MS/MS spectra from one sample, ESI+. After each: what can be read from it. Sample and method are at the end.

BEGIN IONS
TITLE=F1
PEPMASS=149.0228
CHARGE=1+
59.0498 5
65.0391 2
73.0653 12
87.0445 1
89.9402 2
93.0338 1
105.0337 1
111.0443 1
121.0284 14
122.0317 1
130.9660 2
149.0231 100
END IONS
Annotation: Composition C8H5O3+; not identified further. Possibly formed in the source. Eluted at 298 s.

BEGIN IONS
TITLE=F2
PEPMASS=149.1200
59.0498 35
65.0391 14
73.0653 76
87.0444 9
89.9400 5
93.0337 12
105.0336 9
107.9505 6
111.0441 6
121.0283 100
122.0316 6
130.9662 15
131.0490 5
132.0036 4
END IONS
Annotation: Formula: undetermined. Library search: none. Eluted at 299 s.

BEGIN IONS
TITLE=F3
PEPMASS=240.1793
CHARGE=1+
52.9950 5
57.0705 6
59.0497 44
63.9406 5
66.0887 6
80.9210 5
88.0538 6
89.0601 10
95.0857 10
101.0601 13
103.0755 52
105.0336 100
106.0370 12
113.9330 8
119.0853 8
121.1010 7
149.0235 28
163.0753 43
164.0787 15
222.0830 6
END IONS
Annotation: Composition C10H26NO5+; not identified further. Eluted at 299 s.

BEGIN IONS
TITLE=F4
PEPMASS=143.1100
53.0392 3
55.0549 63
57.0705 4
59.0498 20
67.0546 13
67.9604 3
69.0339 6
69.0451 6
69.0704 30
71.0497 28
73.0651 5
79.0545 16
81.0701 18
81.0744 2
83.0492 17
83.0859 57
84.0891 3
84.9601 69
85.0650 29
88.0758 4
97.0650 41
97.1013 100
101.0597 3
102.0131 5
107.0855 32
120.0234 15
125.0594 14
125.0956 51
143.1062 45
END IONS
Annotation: Formula: undetermined. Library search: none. Eluted at 300 s.

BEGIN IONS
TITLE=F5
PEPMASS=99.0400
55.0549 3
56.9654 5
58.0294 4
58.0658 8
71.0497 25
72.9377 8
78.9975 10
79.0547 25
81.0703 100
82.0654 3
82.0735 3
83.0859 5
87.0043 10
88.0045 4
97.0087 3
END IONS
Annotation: Formula: undetermined. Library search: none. Eluted at 301 s.

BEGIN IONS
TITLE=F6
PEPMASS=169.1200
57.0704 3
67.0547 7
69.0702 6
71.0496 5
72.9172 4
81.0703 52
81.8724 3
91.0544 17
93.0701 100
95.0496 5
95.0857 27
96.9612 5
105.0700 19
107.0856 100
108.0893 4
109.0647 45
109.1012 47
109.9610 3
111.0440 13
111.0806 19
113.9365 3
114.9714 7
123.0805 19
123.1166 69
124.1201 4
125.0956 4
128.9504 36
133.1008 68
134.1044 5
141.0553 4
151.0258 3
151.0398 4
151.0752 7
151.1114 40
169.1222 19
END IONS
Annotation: Likely formula C10H16O2 ([M+H]+, ion C10H17O2+). Eluted at 302 s.
Fragment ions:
- 169.1222 = C10H17O2+ precursor
- 151.1114 = C10H15O+ (loss of H2O)
- 133.1008 = C10H13+ (loss of 2 H2O)
- 125.0956 = C8H13O+ (loss of C2H4O)
- 123.1166 = C9H15+ (loss of CH2O2)
- 123.0805 = C8H11O+ (loss of C2H6O)
- 111.0806 = C7H11O+ (loss of C3H6O)
- 111.0440 = C6H7O2+ (loss of C4H10)
- 109.1012 = C8H13+ (loss of C2H4O2)
- 109.0647 = C7H9O+ (loss of C3H8O)
- 107.0856 = C8H11+ (loss of C2H6O2)
- 105.0700 = C8H9+ (loss of C2H8O2)
- 95.0857 = C7H11+ (loss of C3H6O2)
- 95.0496 = C6H7O+ (loss of C4H10O)
- 93.0701 = C7H9+ (loss of C3H8O2)
- 91.0544 = C7H7+ (loss of C3H10O2)
- 81.0703 = C6H9+ (loss of C4H8O2)
- 71.0496 = C4H7O+ (loss of C6H10O)
- 69.0702 = C5H9+ (loss of C5H8O2)
- 67.0547 = C5H7+ (loss of C5H10O2)

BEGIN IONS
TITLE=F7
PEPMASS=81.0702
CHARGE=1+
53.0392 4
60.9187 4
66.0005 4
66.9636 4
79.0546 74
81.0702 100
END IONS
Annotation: Tentative composition C6H9+. Eluted at 303 s.

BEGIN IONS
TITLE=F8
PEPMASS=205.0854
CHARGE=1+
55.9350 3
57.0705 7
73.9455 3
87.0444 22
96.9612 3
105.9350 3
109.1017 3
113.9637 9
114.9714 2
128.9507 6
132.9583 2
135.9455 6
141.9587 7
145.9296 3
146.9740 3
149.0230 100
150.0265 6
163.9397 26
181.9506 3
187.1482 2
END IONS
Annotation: Tentatively Monobutyl phthalate, CCCCOC(=O)c1ccccc1C(=O)O or a related isomer (C12H14O4, [M+H-H2O]+). Likely class: Benzene and substituted derivatives. Eluted at 303 s.
Fragment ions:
- 149.0230 = C8H5O3+ (loss of C4H8)
- 87.0444 = C4H7O2+ (loss of C8H6O)
- 57.0705 = C4H9+ (loss of C8H4O3)
Structure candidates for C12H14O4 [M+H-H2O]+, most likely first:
- Monobutyl phthalate, CCCCOC(=O)c1ccccc1C(=O)O: 0.30
- other: 0.70

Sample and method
The study covers: Bacteria, Fungi
Acquired on: Q Exactive Plus
Preparation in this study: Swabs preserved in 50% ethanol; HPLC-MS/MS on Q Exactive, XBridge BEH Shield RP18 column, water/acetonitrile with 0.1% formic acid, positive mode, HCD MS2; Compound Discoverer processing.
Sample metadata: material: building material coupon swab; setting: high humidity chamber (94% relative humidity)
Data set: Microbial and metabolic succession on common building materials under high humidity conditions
Keywords: metabolomics, built environment
